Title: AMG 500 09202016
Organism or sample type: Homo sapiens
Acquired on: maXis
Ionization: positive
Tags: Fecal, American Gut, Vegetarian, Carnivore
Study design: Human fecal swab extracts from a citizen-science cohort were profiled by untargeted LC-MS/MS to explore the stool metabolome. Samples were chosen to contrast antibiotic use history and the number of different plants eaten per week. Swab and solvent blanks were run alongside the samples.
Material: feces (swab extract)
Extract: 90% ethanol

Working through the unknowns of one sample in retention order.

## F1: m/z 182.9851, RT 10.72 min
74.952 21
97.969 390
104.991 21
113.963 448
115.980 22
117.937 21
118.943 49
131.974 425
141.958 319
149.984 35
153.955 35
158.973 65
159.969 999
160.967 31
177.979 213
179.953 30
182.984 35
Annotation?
Likely inorganic or metal-containing ion.

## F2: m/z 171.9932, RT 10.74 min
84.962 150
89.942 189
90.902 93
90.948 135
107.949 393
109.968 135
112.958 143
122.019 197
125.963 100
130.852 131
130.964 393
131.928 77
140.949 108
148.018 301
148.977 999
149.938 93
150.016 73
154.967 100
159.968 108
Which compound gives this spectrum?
Likely inorganic or metal-containing ion.

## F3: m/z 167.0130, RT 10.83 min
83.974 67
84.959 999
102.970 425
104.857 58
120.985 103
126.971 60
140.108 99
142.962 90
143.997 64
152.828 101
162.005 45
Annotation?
Likely calcium adduct ion: CaC5H7N2O2+.

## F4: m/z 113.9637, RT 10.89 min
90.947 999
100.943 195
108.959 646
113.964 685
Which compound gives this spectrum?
Likely iron adduct ion: FeC2H4NO+.

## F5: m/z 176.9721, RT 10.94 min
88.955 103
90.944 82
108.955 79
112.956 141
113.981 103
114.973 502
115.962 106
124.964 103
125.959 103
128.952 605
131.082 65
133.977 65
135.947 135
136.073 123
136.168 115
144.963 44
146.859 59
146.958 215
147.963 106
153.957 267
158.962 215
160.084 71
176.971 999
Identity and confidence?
Likely inorganic or metal-containing ion.

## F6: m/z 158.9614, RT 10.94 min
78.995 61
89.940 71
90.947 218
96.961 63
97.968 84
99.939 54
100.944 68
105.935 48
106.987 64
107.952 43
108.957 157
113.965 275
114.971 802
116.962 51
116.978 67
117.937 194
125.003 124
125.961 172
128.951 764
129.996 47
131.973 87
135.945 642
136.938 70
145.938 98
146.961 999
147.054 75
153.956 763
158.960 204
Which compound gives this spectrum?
Likely inorganic or metal-containing ion.

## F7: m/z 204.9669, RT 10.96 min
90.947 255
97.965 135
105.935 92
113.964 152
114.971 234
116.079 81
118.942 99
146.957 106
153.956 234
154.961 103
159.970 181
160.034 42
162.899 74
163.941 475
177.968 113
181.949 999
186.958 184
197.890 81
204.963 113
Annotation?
Likely inorganic or metal-containing ion.

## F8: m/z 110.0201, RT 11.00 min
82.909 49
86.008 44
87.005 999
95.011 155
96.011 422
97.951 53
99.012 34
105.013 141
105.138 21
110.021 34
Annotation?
Likely magnesium adduct ion: MgC2H4N3O+. This scan alone may not settle the call.

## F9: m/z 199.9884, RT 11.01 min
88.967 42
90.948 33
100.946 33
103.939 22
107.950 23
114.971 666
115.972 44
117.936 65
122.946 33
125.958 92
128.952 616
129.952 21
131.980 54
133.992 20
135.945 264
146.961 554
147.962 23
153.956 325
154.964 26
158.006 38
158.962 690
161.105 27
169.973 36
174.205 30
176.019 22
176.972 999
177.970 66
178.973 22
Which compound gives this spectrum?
Likely inorganic or metal-containing ion.

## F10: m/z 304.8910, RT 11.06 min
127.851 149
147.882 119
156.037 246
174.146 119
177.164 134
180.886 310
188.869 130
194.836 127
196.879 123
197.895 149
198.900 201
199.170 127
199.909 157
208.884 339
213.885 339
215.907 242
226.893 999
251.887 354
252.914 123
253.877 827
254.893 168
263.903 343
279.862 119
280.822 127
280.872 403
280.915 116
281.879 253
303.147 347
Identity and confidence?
Likely inorganic or metal-containing ion.

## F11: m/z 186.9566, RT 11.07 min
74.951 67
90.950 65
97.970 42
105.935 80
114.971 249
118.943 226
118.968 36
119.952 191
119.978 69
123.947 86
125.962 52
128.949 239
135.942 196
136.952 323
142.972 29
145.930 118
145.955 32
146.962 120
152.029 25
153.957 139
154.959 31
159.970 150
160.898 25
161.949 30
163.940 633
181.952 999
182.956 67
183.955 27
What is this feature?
Likely inorganic or metal-containing ion.

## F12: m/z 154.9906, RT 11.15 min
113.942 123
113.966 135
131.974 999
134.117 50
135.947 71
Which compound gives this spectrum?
Likely inorganic or metal-containing ion.

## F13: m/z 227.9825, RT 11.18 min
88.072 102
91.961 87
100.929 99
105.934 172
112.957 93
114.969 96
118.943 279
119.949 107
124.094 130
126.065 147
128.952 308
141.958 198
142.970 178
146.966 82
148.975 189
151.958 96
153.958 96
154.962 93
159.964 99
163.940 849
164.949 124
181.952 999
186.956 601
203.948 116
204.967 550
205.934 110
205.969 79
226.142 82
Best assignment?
Likely inorganic or metal-containing ion.

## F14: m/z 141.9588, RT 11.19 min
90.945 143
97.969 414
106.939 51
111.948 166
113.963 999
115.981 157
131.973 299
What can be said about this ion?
Likely inorganic or metal-containing ion.

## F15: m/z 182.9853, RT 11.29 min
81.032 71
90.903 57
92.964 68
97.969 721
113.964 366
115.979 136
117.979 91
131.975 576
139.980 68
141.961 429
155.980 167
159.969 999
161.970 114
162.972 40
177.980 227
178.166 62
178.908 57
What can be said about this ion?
Likely inorganic or metal-containing ion.

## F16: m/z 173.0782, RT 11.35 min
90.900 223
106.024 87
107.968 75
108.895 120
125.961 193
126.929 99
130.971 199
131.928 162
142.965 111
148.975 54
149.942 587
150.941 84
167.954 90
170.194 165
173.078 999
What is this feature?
Likely inorganic or metal-containing ion.

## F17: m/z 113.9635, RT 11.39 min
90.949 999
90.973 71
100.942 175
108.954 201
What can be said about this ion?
Likely iron adduct ion: FeC2H4NO+.

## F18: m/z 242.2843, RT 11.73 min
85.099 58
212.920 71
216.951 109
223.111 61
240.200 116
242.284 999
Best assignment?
Ion formula C16H36N+; adduct and structure open.

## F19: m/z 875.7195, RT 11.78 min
283.264 999 C18H35O2+
284.267 164
311.294 986 C20H39O2+
312.298 249
313.300 23
327.286 26
443.376 26
Identity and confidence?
[M+H]+ of C50H98O11; a weak lead is CCCCCCCCCCCCCCCCCC(=O)OCCOCCOCCOCCOCCOCCOCCOCCOC(=O)CCCCCCCCCCCCCCC or something close to it.
Possible structures for C50H98O11 [M+H]+ (probability): CCCCCCCCCCCCCCCCCC(=O)OCCOCCOCCOCCOCCOCCOCCOCCOC(=O)CCCCCCCCCCCCCCC, p=0.40; something else, p=0.60
